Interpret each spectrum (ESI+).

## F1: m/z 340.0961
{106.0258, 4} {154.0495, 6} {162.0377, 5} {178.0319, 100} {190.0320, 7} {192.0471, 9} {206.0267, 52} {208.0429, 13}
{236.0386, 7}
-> Ion formula probably C14H18N3O5S+. Eluted at 181 s.
Peaks:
154.0495 C7H8NO3+
162.0377 C9H8NS+
178.0319 C9H8NOS+
190.0320 C10H8NOS+
192.0471 C10H10NOS+
206.0267 C10H8NO2S+
208.0429 C10H10NO2S+

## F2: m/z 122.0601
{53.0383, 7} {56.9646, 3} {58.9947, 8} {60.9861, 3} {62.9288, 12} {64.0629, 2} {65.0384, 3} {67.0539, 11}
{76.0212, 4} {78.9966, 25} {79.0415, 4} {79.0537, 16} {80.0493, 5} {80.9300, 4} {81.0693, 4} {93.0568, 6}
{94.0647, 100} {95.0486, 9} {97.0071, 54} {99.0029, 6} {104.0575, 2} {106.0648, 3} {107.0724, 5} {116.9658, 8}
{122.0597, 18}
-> Ion formula probably C7H8NO+. This scan alone may not settle the call. Eluted at 181 s.
Peaks:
53.0383 C4H5+ loss of C3H3NO
67.0539 C5H7+ loss of C2HNO
79.0537 C6H7+ loss of HNCO
80.0493 C5H6N+ loss of C2H2O
94.0647 C6H8N+ loss of CO
95.0486 C6H7O+ loss of HCN
122.0597 precursor

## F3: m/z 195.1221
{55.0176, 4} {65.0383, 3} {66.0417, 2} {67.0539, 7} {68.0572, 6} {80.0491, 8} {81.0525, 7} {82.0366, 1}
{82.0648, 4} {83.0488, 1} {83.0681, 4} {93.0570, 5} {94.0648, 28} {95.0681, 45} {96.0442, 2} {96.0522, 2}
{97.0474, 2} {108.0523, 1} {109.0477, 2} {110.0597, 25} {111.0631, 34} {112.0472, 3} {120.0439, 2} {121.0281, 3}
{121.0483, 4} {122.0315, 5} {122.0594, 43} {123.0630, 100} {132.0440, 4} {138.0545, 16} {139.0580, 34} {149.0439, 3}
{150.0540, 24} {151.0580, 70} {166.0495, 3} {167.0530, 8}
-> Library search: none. No confident formula. Losses from the precursor: C4H8 to 139.0580. Low-mass fragments fit 122.0594 C7H8NO+, 110.0597 C6H8NO+, 94.0648 C6H8N+, 80.0491 C5H6N+. Eluted at 182 s.

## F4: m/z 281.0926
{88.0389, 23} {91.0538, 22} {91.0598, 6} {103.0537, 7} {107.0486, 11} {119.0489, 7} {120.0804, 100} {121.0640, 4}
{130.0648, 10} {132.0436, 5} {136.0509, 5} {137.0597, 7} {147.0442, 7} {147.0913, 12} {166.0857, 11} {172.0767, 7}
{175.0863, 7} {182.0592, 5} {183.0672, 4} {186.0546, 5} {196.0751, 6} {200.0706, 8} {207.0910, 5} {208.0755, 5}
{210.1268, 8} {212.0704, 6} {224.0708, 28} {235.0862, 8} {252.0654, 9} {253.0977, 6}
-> Ion formula probably C16H13N2O3+. This scan alone may not settle the call. Eluted at 184 s.

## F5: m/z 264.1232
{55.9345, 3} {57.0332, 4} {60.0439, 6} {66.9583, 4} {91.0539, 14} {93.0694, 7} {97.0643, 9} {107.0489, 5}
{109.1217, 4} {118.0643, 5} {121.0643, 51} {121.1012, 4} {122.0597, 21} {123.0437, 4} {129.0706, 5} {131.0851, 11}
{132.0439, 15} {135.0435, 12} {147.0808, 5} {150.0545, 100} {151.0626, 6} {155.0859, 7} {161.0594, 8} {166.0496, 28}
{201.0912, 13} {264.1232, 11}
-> C14H18NO4+; most likely C14H17NO4 as [M+H]+. No structure assigned. Eluted at 185 s.
Peaks:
60.0439 C2H6NO+
91.0539 C7H7+
93.0694 C7H9+
97.0643 C6H9O+
107.0489 C7H7O+
118.0643 C8H8N+
121.0643 C8H9O+
121.1012 C9H13+
122.0597 C7H8NO+
123.0437 C7H7O2+
131.0851 C10H11+
132.0439 C8H6NO+
135.0435 C8H7O2+
147.0808 C10H11O+
150.0545 C8H8NO2+
155.0859 C12H11+
161.0594 C10H9O2+
166.0496 C8H8NO3+ loss of C6H10O
201.0912 C13H13O2+ loss of CH5NO2
264.1232 precursor

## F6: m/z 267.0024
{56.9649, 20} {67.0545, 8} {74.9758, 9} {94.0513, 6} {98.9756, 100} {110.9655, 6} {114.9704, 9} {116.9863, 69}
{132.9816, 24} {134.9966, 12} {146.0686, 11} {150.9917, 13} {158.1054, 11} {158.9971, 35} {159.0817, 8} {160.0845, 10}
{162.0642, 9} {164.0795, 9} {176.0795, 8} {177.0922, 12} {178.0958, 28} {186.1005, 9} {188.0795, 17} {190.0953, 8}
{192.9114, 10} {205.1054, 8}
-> Reads as inorganic or metal-containing ion. Eluted at 186 s.

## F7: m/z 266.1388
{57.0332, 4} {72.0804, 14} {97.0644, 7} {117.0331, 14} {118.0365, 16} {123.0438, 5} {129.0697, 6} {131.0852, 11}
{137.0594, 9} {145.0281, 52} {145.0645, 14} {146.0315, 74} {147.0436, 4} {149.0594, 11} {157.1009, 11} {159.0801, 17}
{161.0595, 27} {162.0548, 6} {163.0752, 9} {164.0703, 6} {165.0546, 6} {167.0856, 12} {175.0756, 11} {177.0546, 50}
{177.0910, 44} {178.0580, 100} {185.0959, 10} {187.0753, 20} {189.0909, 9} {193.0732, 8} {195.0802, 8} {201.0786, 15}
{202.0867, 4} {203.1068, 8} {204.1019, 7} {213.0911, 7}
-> Ion formula probably C14H20NO4+. Eluted at 187 s.
Peaks:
57.0332 C3H5O+
72.0804 C4H10N+
97.0644 C6H9O+
117.0331 C8H5O+
123.0438 C7H7O2+
129.0697 C10H9+
131.0852 C10H11+
137.0594 C8H9O2+
145.0281 C9H5O2+
145.0645 C10H9O+
147.0436 C9H7O2+
149.0594 C9H9O2+
157.1009 C12H13+
159.0801 C11H11O+
161.0595 C10H9O2+
162.0548 C9H8NO2+
163.0752 C10H11O2+
164.0703 C9H10NO2+
165.0546 C9H9O3+
167.0856 C13H11+ loss of CH9NO4
175.0756 C11H11O2+ loss of C3H9NO2
177.0546 C10H9O3+ loss of C4H11NO
177.0910 C11H13O2+ loss of C3H7NO2
185.0959 C13H13O+ loss of CH7NO3
187.0753 C12H11O2+ loss of C2H9NO2
189.0909 C12H13O2+ loss of C2H7NO2
195.0802 C14H11O+ loss of H9NO3
201.0786 C12H11NO2+•
203.1068 C13H15O2+ loss of CH5NO2
204.1019 C12H14NO2+ loss of C2H6O2
213.0911 C14H13O2+ loss of 2 H2O + NH3

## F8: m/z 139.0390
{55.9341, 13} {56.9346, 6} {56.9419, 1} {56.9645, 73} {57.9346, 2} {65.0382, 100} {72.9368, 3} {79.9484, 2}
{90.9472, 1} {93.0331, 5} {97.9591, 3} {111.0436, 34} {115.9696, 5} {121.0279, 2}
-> Ion formula probably C7H7O3+. Eluted at 190 s.
Possible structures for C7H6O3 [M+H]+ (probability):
2,5-Dihydroxybenzaldehyde, O=Cc1cc(O)ccc1O, p=10%
none of these, p=90%
Peaks:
65.0382 C5H5+ loss of C2H2O3
93.0331 C6H5O+ loss of CH2O2
111.0436 C6H7O2+ loss of CO

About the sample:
Sample origin: Piper fimbriulatum
This injection: method: Orbitrap ID-X, LC-MS/MS
Study: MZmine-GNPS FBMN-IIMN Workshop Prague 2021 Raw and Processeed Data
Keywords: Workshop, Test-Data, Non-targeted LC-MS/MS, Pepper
